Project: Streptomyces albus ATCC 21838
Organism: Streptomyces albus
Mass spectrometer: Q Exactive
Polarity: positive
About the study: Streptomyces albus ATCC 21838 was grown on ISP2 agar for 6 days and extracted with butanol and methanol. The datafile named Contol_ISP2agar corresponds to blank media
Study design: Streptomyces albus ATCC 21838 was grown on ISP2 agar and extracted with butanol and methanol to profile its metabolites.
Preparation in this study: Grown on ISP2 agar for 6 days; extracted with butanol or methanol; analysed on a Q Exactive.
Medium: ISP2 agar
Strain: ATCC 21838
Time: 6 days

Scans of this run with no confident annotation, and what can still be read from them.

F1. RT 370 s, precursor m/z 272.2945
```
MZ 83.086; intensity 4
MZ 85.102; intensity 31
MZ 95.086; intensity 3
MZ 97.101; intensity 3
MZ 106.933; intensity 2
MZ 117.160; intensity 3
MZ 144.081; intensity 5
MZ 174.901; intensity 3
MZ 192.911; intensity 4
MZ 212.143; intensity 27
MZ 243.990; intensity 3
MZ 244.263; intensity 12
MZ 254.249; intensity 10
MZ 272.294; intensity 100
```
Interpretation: Ion formula C17H38NO+; adduct and structure open.

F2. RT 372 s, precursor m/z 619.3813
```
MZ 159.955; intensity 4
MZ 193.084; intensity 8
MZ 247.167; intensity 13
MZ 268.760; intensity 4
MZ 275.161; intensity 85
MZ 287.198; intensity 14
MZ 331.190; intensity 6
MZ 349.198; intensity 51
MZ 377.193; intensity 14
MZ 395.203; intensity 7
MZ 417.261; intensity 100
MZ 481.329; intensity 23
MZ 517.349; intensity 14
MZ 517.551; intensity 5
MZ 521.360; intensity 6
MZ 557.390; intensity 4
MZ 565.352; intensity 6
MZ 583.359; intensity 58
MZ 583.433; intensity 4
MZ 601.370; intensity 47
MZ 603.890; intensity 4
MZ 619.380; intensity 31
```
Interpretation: No annotation.

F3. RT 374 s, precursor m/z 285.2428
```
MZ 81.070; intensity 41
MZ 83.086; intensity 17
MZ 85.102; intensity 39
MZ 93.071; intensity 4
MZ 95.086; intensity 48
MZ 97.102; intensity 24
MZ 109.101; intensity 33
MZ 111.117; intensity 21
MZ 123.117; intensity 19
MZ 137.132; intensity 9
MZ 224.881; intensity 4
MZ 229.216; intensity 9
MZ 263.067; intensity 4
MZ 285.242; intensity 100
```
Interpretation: A weak lead: MG 14:0, C17H34O4, [M+H-H2O]+. Confidence 0.67.
Peaks: 81.070: C6H9+; 83.086: C6H11+; 85.102: C6H13+; 93.071: C7H9+; 95.086: C7H11+; 97.102: C7H13+; 109.101: C8H13+; 111.117: C8H15+; 123.117: C9H15+; 137.132: C10H17+; 229.216: C14H29O2+; 285.242: precursor

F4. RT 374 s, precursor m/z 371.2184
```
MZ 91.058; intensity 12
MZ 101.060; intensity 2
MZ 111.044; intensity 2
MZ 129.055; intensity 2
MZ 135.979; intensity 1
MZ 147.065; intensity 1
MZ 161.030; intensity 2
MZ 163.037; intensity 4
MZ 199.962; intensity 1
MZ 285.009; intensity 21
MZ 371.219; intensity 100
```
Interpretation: Ion formula C21H32NaO4+; adduct and structure open. This ion alone may not settle the call.

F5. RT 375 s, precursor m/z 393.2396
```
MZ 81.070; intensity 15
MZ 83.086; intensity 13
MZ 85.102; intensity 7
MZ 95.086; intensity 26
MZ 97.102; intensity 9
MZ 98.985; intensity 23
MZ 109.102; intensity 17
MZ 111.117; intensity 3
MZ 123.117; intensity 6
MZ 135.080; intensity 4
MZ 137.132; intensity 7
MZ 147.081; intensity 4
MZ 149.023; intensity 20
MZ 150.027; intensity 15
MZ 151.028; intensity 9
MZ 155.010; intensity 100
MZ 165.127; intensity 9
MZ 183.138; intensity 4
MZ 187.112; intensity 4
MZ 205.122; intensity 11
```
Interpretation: Ion formula C19H38O6P+; adduct and structure open. Class: Glycerophospholipids. Confidence 0.99.
Peaks: 81.070: C6H9+; 83.086: C6H11+; 85.102: C6H13+; 95.086: C7H11+; 97.102: C7H13+; 98.985: H4O4P+; 109.102: C8H13+; 123.117: C9H15+; 137.132: C10H17+; 149.023: C8H5O3+; 155.010: C3H8O5P+; 165.127: C11H17O+; 205.122: C13H17O2+

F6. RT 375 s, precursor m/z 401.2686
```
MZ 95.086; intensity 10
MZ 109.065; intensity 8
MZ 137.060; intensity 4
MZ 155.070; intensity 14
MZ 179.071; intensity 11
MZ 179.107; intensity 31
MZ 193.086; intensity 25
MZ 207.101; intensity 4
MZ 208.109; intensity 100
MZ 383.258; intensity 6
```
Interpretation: [M+H]+ of C25H36O4; best candidate, uncertain: Actinopyrone D, CC=C(C)C(O)C(C)C=C(C)C=CCC(C)C=Cc1oc(OC)c(C)c(=O)c1C. Confidence 0.54.
Candidates for C25H36O4 [M+H]+, with the chance of each: 54% Actinopyrone D, CC=C(C)C(O)C(C)C=C(C)C=CCC(C)C=Cc1oc(OC)c(C)c(=O)c1C; 46% something else
Peaks: 95.086: C7H11+; 109.065: C7H9O+; 155.070: C8H11O3+; 179.071: C10H11O3+; 179.107: C11H15O2+; 193.086: C11H13O3+; 208.109: C12H16O3+•; 383.258: C25H35O3+

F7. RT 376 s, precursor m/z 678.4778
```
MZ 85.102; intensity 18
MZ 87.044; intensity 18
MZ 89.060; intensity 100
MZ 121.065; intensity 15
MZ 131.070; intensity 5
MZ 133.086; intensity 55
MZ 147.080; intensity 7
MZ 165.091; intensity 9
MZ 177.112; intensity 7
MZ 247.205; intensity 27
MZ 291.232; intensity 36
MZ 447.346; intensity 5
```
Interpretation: Tentatively CCCCCCCCCc1ccc(OCCOCCOCCOCCOCCOCCOCCOCCOCCOCCO)cc1 or a related isomer (C35H64O11, [M+NH4]+). Confidence 0.52.
Candidates for C35H64O11 [M+NH4]+, with the chance of each: 18% CCCCCCCCCc1ccc(OCCOCCOCCOCCOCCOCCOCCOCCOCCOCCO)cc1; 14% CCCCCCC(C)(C)c1ccc(OCCOCCOCCOCCOCCOCCOCCOCCOCCOCCO)cc1; 6% CC(C)CC(C)CC(C)c1ccc(OCCOCCOCCOCCOCCOCCOCCOCCOCCOCCO)cc1; 62% something else
Peaks: 85.102: C6H13+; 87.044: C4H7O2+; 89.060: C4H9O2+; 121.065: C8H9O+; 131.070: C6H11O3+; 133.086: C6H13O3+; 147.080: C10H11O+; 165.091: C10H13O2+; 177.112: C8H17O4+; 247.205: C17H27O+; 291.232: C19H31O2+

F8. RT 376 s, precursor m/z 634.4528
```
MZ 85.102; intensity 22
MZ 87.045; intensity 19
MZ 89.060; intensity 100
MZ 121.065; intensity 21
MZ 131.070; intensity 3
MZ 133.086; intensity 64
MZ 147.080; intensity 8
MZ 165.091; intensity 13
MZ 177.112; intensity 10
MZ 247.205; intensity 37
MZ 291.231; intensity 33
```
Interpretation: [M+NH4]+ of C33H60O10; best candidate, uncertain: Nonoxynol-9, CCCCCCCCCc1ccc(OCCOCCOCCOCCOCCOCCOCCOCCOCCO)cc1. Confidence 0.52.
Candidates for C33H60O10 [M+NH4]+, with the chance of each: 52% Nonoxynol-9, CCCCCCCCCc1ccc(OCCOCCOCCOCCOCCOCCOCCOCCOCCO)cc1; 8% CCCCCCC(C)(C)c1ccc(OCCOCCOCCOCCOCCOCCOCCOCCOCCO)cc1; 6% CCC(C)CC(C)(CC)c1ccc(OCCOCCOCCOCCOCCOCCOCCOCCOCCO)cc1; 6% CCC(C)CCC(CC)c1ccc(OCCOCCOCCOCCOCCOCCOCCOCCOCCO)cc1; 28% something else
Peaks: 85.102: C6H13+; 87.045: C4H7O2+; 89.060: C4H9O2+; 121.065: C8H9O+; 133.086: C6H13O3+; 147.080: C10H11O+; 165.091: C10H13O2+; 177.112: C8H17O4+; 291.231: C19H31O2+

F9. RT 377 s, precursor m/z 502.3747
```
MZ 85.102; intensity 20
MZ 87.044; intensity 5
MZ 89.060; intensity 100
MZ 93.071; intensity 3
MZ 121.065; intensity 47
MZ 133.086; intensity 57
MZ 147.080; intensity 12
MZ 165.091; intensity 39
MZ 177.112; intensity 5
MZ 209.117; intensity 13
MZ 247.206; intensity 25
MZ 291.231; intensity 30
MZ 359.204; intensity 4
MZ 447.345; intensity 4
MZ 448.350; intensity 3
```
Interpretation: Tentatively CCCCCCCCCc1ccc(OCCOCCOCCOCCOCCOCCO)cc1 or a related isomer (C27H48O7, [M+NH4]+). Confidence 0.51.
Candidates for C27H48O7 [M+NH4]+, with the chance of each: 21% CCCCCCC(C)(C)c1ccc(OCCOCCOCCOCCOCCOCCO)cc1; 14% CCCCCCCCCc1ccc(OCCOCCOCCOCCOCCOCCO)cc1; 65% something else
Peaks: 85.102: C6H13+; 87.044: C4H7O2+; 121.065: C8H9O+; 147.080: C10H11O+; 165.091: C10H13O2+; 209.117: C12H17O3+; 247.206: C17H27O+

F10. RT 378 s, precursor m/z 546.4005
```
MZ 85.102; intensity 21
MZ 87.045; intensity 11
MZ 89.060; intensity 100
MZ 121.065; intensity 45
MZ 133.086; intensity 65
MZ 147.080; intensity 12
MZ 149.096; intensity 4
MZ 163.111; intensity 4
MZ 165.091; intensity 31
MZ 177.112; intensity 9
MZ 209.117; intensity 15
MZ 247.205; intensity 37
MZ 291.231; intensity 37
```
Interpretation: Tentatively CCCCCCCCCc1ccc(OCCOCCOCCOCCOCCOCCOCCO)cc1 or a related isomer (C29H52O8, [M+NH4]+). Confidence 0.52.
Candidates for C29H52O8 [M+NH4]+, with the chance of each: 22% CCCCCCCCCc1ccc(OCCOCCOCCOCCOCCOCCOCCO)cc1; 18% CCCCCCC(C)(C)c1ccc(OCCOCCOCCOCCOCCOCCOCCO)cc1; 60% something else
Peaks: 85.102: C6H13+; 87.045: C4H7O2+; 121.065: C8H9O+; 147.080: C10H11O+; 165.091: C10H13O2+; 209.117: C12H17O3+; 247.205: C17H27O+

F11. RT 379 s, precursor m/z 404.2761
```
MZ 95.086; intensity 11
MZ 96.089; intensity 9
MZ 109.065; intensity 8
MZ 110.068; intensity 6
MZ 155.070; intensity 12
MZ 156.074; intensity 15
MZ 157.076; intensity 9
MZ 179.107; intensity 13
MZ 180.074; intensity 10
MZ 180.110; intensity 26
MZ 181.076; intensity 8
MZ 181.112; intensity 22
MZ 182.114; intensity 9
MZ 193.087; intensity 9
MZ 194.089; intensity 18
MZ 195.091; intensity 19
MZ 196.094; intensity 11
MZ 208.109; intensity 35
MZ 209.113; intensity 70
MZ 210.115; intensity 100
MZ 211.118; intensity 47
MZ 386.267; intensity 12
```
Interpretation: Precursor loses H2O to 386.267. Small ions: 109.065 C7H9O+, 95.086 C7H11+.

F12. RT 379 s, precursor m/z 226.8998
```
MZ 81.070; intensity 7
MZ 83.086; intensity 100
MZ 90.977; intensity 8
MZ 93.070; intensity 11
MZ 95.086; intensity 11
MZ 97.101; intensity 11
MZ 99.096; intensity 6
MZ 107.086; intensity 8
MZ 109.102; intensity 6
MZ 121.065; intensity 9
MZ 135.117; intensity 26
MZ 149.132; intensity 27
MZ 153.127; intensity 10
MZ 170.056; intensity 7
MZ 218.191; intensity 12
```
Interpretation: No annotation.

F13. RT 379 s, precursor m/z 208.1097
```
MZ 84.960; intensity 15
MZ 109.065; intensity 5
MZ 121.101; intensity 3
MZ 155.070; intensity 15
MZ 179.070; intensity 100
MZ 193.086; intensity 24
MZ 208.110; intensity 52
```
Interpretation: Small ions: 109.065 C7H9O+. Candidate ion formulas, none certain: C8H19NO3P+ 0.50.

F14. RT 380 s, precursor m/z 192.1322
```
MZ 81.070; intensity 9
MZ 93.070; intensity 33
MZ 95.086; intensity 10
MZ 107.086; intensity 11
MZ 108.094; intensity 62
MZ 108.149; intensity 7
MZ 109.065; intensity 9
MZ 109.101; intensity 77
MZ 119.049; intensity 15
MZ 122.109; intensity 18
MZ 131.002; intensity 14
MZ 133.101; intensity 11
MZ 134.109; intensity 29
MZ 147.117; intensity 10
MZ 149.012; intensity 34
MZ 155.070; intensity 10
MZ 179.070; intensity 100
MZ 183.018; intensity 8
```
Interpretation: Unassigned.

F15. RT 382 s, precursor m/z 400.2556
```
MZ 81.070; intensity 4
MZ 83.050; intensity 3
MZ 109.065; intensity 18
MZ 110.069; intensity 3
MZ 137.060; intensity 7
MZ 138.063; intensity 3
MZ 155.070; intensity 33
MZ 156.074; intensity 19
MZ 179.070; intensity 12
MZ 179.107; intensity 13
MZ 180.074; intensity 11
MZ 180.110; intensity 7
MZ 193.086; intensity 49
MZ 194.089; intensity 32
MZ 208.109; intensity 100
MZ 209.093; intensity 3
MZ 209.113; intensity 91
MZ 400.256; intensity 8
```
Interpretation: Ion formula probably C25H35O4+. The selected precursor is its M+1 isotope peak. Confidence 0.83.

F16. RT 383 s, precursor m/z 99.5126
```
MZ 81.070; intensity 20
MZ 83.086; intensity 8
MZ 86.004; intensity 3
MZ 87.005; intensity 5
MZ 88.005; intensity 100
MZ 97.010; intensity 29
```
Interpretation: No confident match or formula.

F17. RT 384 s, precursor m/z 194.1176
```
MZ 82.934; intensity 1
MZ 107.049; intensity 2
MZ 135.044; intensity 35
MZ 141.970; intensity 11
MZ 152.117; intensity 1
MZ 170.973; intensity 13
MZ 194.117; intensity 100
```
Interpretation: Ion formula C11H16NO2+; adduct and structure open. This scan alone may not settle the call. Confidence 0.95.
Peaks: 107.049: C7H7O+; 135.044: C8H7O2+; 194.117: precursor

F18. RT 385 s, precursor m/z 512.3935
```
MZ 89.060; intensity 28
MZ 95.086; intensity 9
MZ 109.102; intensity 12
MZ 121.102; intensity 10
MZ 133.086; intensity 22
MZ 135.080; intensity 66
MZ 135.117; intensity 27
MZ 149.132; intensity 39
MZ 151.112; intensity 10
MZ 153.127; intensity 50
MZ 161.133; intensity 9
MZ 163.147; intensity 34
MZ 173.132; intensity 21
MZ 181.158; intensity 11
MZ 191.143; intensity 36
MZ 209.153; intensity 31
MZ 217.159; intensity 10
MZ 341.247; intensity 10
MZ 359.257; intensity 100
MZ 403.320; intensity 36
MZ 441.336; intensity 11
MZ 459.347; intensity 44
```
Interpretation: Candidate ion formulas, none certain: C29H54NO6+ 0.53. If C29H54NO6+: peaks explained: 459.347 C29H47O4+, 441.336 C29H45O3+, 403.320 C26H43O3+, 217.159 C15H21O+, 209.153 C13H21O2+, 191.143 C13H19O+, 173.132 C13H17+, 161.133 C12H17+, 153.127 C10H17O+, 151.112 C10H15O+, 149.132 C11H17+, 135.117 C10H15+, 135.080 C9H11O+, 121.102 C9H13+, 109.102 C8H13+, 95.086 C7H11+.

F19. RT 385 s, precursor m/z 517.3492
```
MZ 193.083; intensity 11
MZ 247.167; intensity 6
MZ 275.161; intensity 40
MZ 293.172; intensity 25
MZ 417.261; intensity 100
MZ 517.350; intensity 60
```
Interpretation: No annotation.

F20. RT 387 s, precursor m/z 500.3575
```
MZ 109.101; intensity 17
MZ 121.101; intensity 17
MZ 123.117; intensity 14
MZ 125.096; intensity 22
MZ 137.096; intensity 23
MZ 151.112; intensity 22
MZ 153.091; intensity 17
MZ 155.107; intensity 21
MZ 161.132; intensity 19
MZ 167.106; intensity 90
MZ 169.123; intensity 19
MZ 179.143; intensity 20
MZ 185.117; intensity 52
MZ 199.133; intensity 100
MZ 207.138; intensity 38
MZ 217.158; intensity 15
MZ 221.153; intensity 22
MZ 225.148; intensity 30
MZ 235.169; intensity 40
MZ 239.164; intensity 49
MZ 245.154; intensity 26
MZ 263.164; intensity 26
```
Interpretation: Ion C27H50NO7+, likely [M+NH4]+ of C27H46O7; structure open. Confidence 0.74.
Peaks: 109.101: C8H13+; 121.101: C9H13+; 123.117: C9H15+; 125.096: C8H13O+; 137.096: C9H13O+; 151.112: C10H15O+; 153.091: C9H13O2+; 155.107: C9H15O2+; 161.132: C12H17+; 167.106: C10H15O2+; 169.123: C10H17O2+; 179.143: C12H19O+; 185.117: C10H17O3+; 199.133: C11H19O3+; 207.138: C13H19O2+; 225.148: C13H21O3+; 235.169: C15H23O2+; 245.154: C16H21O2+; 263.164: C16H23O3+

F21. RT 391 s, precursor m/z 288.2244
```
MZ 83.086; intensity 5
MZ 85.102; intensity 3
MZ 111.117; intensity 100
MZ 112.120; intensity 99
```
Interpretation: Ion C16H31O4+, likely [M+H]+ of C16H30O4; structure open. The selected precursor is its M+1 isotope peak. Confidence 0.74.

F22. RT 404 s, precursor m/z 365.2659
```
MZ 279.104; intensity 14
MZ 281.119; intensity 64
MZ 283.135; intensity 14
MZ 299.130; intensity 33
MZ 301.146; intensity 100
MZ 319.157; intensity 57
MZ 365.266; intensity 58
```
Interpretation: Ion formula C20H38NaO4+; adduct and structure open. This ion alone may not settle the call. Some main peaks are unassigned, so the spectrum may be mixed.
